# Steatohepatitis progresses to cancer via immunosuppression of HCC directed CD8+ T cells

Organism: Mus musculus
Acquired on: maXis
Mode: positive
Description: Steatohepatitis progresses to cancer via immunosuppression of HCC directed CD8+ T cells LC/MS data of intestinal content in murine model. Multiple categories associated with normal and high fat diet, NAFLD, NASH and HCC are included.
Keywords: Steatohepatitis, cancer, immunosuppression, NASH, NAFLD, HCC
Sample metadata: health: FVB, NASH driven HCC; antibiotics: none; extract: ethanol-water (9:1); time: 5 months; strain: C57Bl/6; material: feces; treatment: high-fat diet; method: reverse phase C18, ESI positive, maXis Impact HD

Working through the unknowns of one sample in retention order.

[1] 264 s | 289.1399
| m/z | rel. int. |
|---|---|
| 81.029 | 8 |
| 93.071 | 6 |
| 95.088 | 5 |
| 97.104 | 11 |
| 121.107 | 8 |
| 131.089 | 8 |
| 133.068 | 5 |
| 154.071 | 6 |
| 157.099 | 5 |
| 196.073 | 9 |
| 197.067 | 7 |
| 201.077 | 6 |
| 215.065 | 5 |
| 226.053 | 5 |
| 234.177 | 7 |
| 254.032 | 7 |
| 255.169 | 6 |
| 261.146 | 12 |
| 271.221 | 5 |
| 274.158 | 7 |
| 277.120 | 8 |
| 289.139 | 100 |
Tentative composition C15H22NaO4+. A better scan would help confirm this.

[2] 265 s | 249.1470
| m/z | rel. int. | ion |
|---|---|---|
| 84.081 | 6 |  |
| 107.091 | 6 |  |
| 109.067 | 5 |  |
| 135.082 | 4 |  |
| 145.102 | 6 |  |
| 175.110 | 6 | C12H15O+ |
| 182.047 | 48 |  |
| 191.102 | 5 |  |
| 194.048 | 8 |  |
| 203.142 | 100 | C14H19O+ |
| 204.144 | 12 |  |
| 231.137 | 39 | C15H19O2+ |
| 232.142 | 4 |  |
| 233.145 | 6 |  |
| 249.149 | 6 | C15H21O3+ (precursor) |
Composition C15H21O3+; not identified further. A better scan would help confirm this.

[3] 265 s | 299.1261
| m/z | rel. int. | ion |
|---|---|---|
| 107.048 | 43 | C7H7O+ |
| 121.067 | 14 |  |
| 131.081 | 17 |  |
| 133.064 | 61 | C9H9O+ |
| 140.143 | 15 |  |
| 144.054 | 11 |  |
| 145.065 | 22 | C10H9O+ |
| 161.096 | 10 | C11H13O+ |
| 167.064 | 10 |  |
| 171.079 | 10 | C12H11O+ |
| 171.117 | 14 | C13H15+ |
| 202.078 | 19 |  |
| 224.078 | 10 |  |
| 232.082 | 10 |  |
| 239.234 | 12 |  |
| 245.095 | 12 | C18H13O+ |
| 253.119 | 11 | C17H17O2+ |
| 254.125 | 11 |  |
| 263.099 | 12 |  |
| 281.115 | 100 | C18H17O3+ |
| 282.125 | 11 |  |
| 297.107 | 12 |  |
Tentatively Enterolactone, O=C1OCC(Cc2cccc(O)c2)C1Cc1cccc(O)c1 or a related isomer (C18H18O4, [M+H]+).
Possible structures for C18H18O4 [M+H]+ (probability): Enterolactone, O=C1OCC(Cc2cccc(O)c2)C1Cc1cccc(O)c1 35%; other 65%

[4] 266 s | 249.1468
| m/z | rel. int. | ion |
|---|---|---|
| 109.100 | 5 | C8H13+ |
| 120.088 | 6 |  |
| 121.105 | 5 |  |
| 142.072 | 5 |  |
| 173.101 | 8 |  |
| 175.111 | 5 | C12H15O+ |
| 175.148 | 5 | C13H19+ |
| 182.048 | 37 |  |
| 188.028 | 8 |  |
| 191.059 | 6 |  |
| 194.044 | 7 |  |
| 203.033 | 9 |  |
| 203.141 | 100 | C14H19O+ |
| 204.146 | 15 |  |
| 218.085 | 5 |  |
| 231.140 | 30 |  |
| 232.139 | 10 |  |
| 233.151 | 12 |  |
| 238.756 | 6 |  |
| 240.121 | 7 |  |
| 240.173 | 5 |  |
| 249.148 | 12 | C15H21O3+ (precursor) |
Tentative composition C15H21O3+.

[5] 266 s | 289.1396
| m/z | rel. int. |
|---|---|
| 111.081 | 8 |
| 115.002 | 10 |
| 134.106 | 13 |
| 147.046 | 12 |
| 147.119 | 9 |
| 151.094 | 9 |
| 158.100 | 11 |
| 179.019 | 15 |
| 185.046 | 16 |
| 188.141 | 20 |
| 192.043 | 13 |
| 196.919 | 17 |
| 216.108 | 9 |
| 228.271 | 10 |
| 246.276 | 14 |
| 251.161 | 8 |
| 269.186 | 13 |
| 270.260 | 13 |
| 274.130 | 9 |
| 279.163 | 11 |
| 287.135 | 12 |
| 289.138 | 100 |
Tentative composition C15H22NaO4+. A better scan would help confirm this.

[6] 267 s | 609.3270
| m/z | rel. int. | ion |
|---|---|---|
| 164.070 | 7 | C9H10NO2+ |
| 180.101 | 100 | C10H14NO2+ |
| 181.104 | 11 |  |
| 303.168 | 99 | C17H23N2O3+ |
| 304.171 | 22 |  |
| 305.174 | 5 |  |
| 482.226 | 23 |  |
| 483.229 | 9 |  |
| 484.241 | 5 |  |
| 607.311 | 34 |  |
| 609.325 | 17 | C33H45N4O7+ (precursor) |
Likely formula C33H44N4O7 ([M+H]+, ion C33H45N4O7+).
Possible structures for C33H44N4O7 [M+H]+ (probability): CCC1=C(C)C(Cc2[nH]c(Cc3[nH]c(CC4NC(=O)C(C)=C4CCO)c(C)c3CCC(=O)O)c(CCC(=O)O)c2C)NC1=O 30%; CC=C1C(=O)NC(Cc2[nH]c(Cc3[nH]c(=CC4NC(=O)C(C)C4CC)c(=CO)c3CCC(=O)O)c(CCC(=O)O)c2C)C1C 4%; CCC1C(=O)NC(Cc2[nH]c(Cc3[nH]c(C=C4NC(=O)C(C)C4CC)c(C)c3CCC(=O)O)c(CCC(=O)O)c2C)C1=CO 4%; other 62%

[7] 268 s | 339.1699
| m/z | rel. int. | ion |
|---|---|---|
| 122.034 | 9 |  |
| 137.062 | 32 |  |
| 143.079 | 11 |  |
| 144.079 | 100 | C10H10N+ |
| 145.097 | 11 | C6H13N2O2+ |
| 159.005 | 10 |  |
| 161.105 | 14 | C10H13N2+ |
| 166.089 | 12 |  |
| 193.082 | 11 |  |
| 202.082 | 11 |  |
| 216.890 | 13 |  |
| 218.103 | 11 |  |
| 240.121 | 9 |  |
| 241.190 | 10 |  |
| 269.089 | 10 | C15H13N2O3+ |
| 270.123 | 9 |  |
| 292.188 | 10 |  |
| 303.158 | 15 |  |
| 318.198 | 10 |  |
| 320.199 | 11 |  |
| 321.092 | 10 |  |
| 339.169 | 85 | C20H23N2O3+ (precursor) |
Tentative composition C20H23N2O3+.

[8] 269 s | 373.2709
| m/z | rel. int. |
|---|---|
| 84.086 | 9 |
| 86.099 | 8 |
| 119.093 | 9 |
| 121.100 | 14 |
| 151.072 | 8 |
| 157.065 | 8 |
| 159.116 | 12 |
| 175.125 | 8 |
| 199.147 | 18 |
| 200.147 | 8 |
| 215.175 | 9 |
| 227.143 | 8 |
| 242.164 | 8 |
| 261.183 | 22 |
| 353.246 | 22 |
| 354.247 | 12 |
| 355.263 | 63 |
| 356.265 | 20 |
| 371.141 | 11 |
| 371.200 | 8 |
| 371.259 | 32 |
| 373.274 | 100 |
Tentative composition C24H37O3+.

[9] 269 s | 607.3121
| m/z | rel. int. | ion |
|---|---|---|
| 124.075 | 6 | C7H10NO+ |
| 180.101 | 100 | C10H14NO2+ |
| 181.104 | 11 |  |
| 182.080 | 11 | C9H12NO3+ |
| 287.135 | 5 |  |
| 303.168 | 81 |  |
| 304.173 | 11 |  |
| 482.226 | 30 |  |
| 483.230 | 8 |  |
| 607.312 | 44 | C33H43N4O7+ (precursor) |
Likely formula C33H42N4O7 ([M+H]+, ion C33H43N4O7+).

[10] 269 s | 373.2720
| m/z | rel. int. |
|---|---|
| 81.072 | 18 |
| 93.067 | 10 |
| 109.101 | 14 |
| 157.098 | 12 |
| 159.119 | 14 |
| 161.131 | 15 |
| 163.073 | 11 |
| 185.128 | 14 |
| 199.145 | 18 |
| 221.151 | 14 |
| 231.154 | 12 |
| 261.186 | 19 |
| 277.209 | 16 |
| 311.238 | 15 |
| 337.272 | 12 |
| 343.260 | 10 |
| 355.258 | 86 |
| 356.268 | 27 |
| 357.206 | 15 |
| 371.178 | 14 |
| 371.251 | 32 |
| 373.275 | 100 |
Tentative composition C24H37O3+.

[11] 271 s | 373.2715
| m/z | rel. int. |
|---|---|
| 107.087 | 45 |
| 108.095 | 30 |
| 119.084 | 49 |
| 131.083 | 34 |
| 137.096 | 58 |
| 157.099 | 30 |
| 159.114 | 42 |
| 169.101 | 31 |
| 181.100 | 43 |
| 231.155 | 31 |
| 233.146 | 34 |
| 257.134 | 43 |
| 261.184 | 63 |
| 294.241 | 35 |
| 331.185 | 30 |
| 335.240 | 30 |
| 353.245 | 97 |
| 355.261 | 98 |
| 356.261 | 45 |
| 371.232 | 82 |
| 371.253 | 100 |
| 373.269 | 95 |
Losses from the precursor: H2O to 355.261. Formula candidates: C19H37N2O5+ (63% of fragment height).

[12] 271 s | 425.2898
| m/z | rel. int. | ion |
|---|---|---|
| 147.115 | 33 | C11H15+ |
| 151.114 | 16 |  |
| 157.104 | 36 |  |
| 173.131 | 22 | C13H17+ |
| 227.176 | 14 | C17H23+ |
| 245.153 | 17 |  |
| 323.096 | 14 |  |
| 326.212 | 13 |  |
| 335.234 | 31 | C24H31O+ |
| 351.226 | 13 |  |
| 353.244 | 48 | C24H33O2+ |
| 354.243 | 22 |  |
| 371.255 | 100 | C24H35O3+ |
| 372.165 | 18 |  |
| 372.262 | 24 |  |
| 373.276 | 23 |  |
| 389.266 | 99 | C24H37O4+ |
| 390.272 | 14 |  |
| 407.277 | 24 | C24H39O5+ |
| 408.252 | 16 |  |
| 423.229 | 20 |  |
| 423.271 | 25 |  |
Likely formula C24H40O6 ([M+H]+, ion C24H41O6+). Likely class: Steroids and steroid derivatives.
Possible structures for C24H40O6 [M+H]+ (probability): CC(CCC(=O)O)C1CCC2C3C(O)C(O)C4CC(O)CCC4(C)C3CC(O)C12C 11%; other 89%

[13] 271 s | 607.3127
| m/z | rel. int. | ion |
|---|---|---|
| 124.075 | 5 | C7H10NO+ |
| 164.070 | 5 | C9H10NO2+ |
| 180.100 | 73 | C10H14NO2+ |
| 181.103 | 9 |  |
| 303.170 | 100 |  |
| 304.175 | 15 |  |
| 482.228 | 19 |  |
| 483.233 | 5 |  |
| 607.310 | 50 | C33H43N4O7+ (precursor) |
Likely formula C33H42N4O7 ([M+H]+, ion C33H43N4O7+). Likely class: Tetrapyrroles and derivatives.

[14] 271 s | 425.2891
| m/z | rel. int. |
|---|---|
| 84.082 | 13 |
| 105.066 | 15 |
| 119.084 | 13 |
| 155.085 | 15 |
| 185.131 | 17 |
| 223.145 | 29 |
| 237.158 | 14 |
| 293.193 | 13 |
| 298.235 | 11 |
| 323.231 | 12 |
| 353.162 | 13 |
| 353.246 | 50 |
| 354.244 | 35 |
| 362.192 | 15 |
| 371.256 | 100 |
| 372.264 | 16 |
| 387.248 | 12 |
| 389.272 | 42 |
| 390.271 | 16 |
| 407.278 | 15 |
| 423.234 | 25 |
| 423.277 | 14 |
Losses from the precursor: H2O to 407.278, 3 H2O to 371.256. Low-mass fragments fit 155.085 C12H11+, 84.082 C5H10N+. Formula candidates: C25H37N4O2+ (82% of fragment height).

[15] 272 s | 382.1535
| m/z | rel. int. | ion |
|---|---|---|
| 130.081 | 6 |  |
| 165.023 | 8 |  |
| 167.035 | 5 |  |
| 179.066 | 5 |  |
| 182.048 | 65 |  |
| 183.051 | 10 |  |
| 194.050 | 29 | C7H8N5S+ |
| 195.047 | 6 | C10H11O2S+ |
| 224.061 | 5 |  |
| 235.113 | 5 |  |
| 250.110 | 86 | C11H16N5S+ |
| 251.116 | 9 |  |
| 261.117 | 8 | C13H17N4S+ |
| 265.153 | 10 | C14H21N2O3+ |
| 267.200 | 5 |  |
| 280.226 | 5 |  |
| 321.036 | 5 |  |
| 324.143 | 5 |  |
| 332.228 | 5 |  |
| 364.157 | 5 |  |
| 380.176 | 6 |  |
| 382.151 | 100 | C16H24N5O4S+ (precursor) |
Likely formula C16H23N5O4S ([M+H]+, ion C16H24N5O4S+).
Possible structures for C16H23N5O4S [M+H]+ (probability): CSc1nc(NCC=C(C)C)c2ncn(C3OC(CO)C(O)C3O)c2n1 43%; C=C(C)CCNc1nc(SC)nc2c1ncn2C1OC(CO)C(O)C1O 10%; CSc1nc2c(NCC=C(C)C)ncnc2n1C1OC(CO)C(O)C1O 3%; other 44%
